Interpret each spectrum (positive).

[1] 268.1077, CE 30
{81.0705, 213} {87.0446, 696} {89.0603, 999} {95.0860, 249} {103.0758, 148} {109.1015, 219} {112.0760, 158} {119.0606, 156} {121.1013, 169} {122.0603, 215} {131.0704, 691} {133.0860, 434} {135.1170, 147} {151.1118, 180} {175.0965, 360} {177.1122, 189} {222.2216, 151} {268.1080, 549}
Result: Low-mass fragments fit 133.0860 C6H13O3+, 131.0704 C6H11O3+, 122.0603 C7H8NO+, 121.1013 C9H13+, 119.0606 C7H7N2+, 112.0760 C6H10NO+, 109.1015 C8H13+, 103.0758 C5H11O2+, 95.0860 C7H11+, 89.0603 C4H9O2+, 87.0446 C4H7O2+, 81.0705 C6H9+. No formula scored well. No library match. The spectrum may be mixed. tR 35 s.

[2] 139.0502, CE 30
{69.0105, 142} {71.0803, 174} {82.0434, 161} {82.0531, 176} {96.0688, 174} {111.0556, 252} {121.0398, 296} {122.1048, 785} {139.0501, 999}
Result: Ion C6H7N2O2+, likely [M+H]+ of C6H6N2O2; structure open. The spectrum may be mixed. tR 93 s.

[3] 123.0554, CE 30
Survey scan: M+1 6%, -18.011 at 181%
{78.0344, 8}[C5H4N+ (loss of CH3NO)] {80.0501, 187}[C5H6N+ (loss of HNCO)] {96.0449, 56}[C5H6NO+ (loss of HCN)] {106.0292, 18}[C6H4NO+ (loss of NH3)] {123.0556, 999}[C6H7N2O+ (precursor)]
Result: Likely Nicotinamide, NC(=O)c1cccnc1 or a close isomer (C6H6N2O, [M+H]+). (p = 0.72). tR 113 s.
Possible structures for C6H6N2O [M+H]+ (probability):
  Nicotinamide, NC(=O)c1cccnc1, p=0.45
  none of these, p=0.55

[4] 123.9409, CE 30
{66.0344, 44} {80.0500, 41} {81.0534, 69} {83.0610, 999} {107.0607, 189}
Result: No formula scored well. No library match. The spectrum may be mixed. tR 293 s.

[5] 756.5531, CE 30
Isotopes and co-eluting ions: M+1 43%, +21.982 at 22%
{60.0815, 13} {86.0970, 52}[C5H12N+] {125.0000, 23} {184.0735, 999}[C5H15NO4P+]
Result: Ion C42H79NO8P+, likely [M+H]+ of C42H78NO8P; structure open. Likely class: Glycerophospholipids. (p = 0.93). tR 295 s.

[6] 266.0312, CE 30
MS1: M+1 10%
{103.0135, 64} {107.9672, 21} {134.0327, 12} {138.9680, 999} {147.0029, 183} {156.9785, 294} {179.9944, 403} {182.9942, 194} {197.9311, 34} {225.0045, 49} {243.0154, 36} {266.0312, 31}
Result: Ranked ion formulas (unconfirmed): C12H12NO2S2+ (score 0.30, explains 72%). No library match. tR 458 s.

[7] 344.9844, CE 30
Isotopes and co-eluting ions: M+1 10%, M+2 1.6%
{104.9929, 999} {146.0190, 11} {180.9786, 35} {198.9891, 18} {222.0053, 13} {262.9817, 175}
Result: Ranked ion formulas (unconfirmed): C7H7N4NaO9P+ (score 0.87, explains 85%). The first would be C7H7N4O9P as [M+Na]+. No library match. tR 544 s.

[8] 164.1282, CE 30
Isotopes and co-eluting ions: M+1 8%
{58.0659, 9}[C3H8N+] {102.0919, 52}[C5H12NO+ (loss of C2H6O2)] {118.0868, 7}[C5H12NO2+ (loss of C2H6O)] {120.1023, 96}[C5H14NO2+ (loss of C2H4O)] {142.0351, 19} {164.1284, 999}[C7H18NO3+ (precursor)]
Result: [M]+ of C7H18NO3, probably tris(2-hydroxyethyl)-methylazanium, C[N+](CCO)(CCO)CCO. Likely class: Organonitrogen compounds. (p = 0.72). tR 583 s.
Possible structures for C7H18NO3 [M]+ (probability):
  tris(2-hydroxyethyl)-methylazanium, C[N+](CCO)(CCO)CCO, p=0.72
  none of these, p=0.28

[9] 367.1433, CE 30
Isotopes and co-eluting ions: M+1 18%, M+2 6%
{122.0715, 411}[C6H8N3+] {182.0636, 24} {210.0584, 124}[C10H12NO2S+] {228.0690, 999}[C10H14NO3S+] {246.0796, 356}[C10H16NO4S+]
Result: Ion formula probably C16H23N4O4S+. (p = 0.90). tR 623 s.

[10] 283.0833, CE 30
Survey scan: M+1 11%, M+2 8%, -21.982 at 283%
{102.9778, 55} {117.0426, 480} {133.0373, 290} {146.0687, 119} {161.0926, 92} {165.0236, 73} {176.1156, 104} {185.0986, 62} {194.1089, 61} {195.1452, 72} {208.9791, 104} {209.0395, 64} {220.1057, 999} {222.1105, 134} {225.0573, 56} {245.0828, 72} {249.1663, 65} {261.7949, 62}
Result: Ranked ion formulas (unconfirmed): C9H16N4NaO3S+ (score 0.28, explains 66%). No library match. tR 635 s.

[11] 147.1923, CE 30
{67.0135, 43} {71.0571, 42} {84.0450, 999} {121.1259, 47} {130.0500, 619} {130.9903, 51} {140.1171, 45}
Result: No formula scored well. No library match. The spectrum may be mixed. tR 645 s.

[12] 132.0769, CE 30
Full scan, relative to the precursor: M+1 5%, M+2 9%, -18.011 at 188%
{57.0342, 41}[C3H5O+ (loss of CH5N3O)] {86.0605, 72} {86.0970, 201} {87.0557, 62}[C3H7N2O+ (loss of CH3NO)] {90.0555, 999}[C3H8NO2+ (loss of CH2N2)] {114.0537, 35} {114.0664, 44}[C4H8N3O+ (loss of H2O)] {132.0769, 641}[C4H10N3O2+ (precursor)]
Result: [M+H]+ of C4H9N3O2, probably Creatine, CN(CC(=O)O)C(=N)N. (p = 0.88). tR 849 s.
Possible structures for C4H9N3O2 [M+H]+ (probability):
  Creatine, CN(CC(=O)O)C(=N)N, p=0.88
  none of these, p=0.12

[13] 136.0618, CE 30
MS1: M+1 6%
{94.0406, 16}[C4H4N3+ (loss of CH2N2)] {119.0354, 39}[C5H3N4+ (loss of NH3)] {136.0619, 999}[C5H6N5+ (precursor)]
Result: Composition C5H6N5+; not identified further. (p = 1.00). tR 933 s.

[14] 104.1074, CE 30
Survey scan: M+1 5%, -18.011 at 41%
{58.0659, 133}[C3H8N+ dimethyliminium] {60.0815, 278}[C3H10N+ protonated trimethylamine] {76.0975, 5} {104.1075, 999}[C5H14NO+ (precursor)]
Result: [M]+ of C5H14NO, probably Choline, C[N+](C)(C)CCO. Likely class: Organonitrogen compounds. This scan alone may not settle the call. (p = 0.87). tR 1068 s.
Possible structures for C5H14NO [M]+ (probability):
  Choline, C[N+](C)(C)CCO, p=0.87
  none of these, p=0.13

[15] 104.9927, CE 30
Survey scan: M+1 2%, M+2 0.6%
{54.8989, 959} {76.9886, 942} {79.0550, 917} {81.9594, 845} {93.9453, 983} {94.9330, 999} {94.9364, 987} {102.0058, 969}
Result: Likely inorganic or metal-containing ion. (p = 0.65). tR 1115 s.

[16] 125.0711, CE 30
{83.0611, 999}[C4H7N2+ (loss of C2H2O)] {84.0450, 269}[C4H6NO+ (loss of C2H3N)] {84.0562, 343} {84.0644, 227} {97.0763, 57}[C5H9N2+ (loss of CO)] {108.0449, 51}[C6H6NO+ (loss of NH3)] {108.0642, 71} {114.9131, 35} {125.0714, 482}[C6H9N2O+ (precursor)]
Result: Ion C6H9N2O+, likely [M+H]+ of C6H8N2O; structure open. (p = 0.76) The spectrum may be mixed. tR 1383 s.

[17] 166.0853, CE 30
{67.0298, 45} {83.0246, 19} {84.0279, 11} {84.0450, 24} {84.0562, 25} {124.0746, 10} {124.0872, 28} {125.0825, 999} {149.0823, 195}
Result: Low-mass fragments fit 149.0823 C7H9N4+, 125.0825 C5H9N4+. No formula scored well. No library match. The spectrum may be mixed. tR 1398 s.

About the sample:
Organism or sample type: Mus musculus
Acquired on: Thermo Q Exactive HF-X Orbitrap
Genotype: hepatic Pptc7 knockout
Method: HILIC positive mode
Extract: acetonitrile/methanol/water 4/4/2
Treatment: fasting 18 h
Material: Liver
Data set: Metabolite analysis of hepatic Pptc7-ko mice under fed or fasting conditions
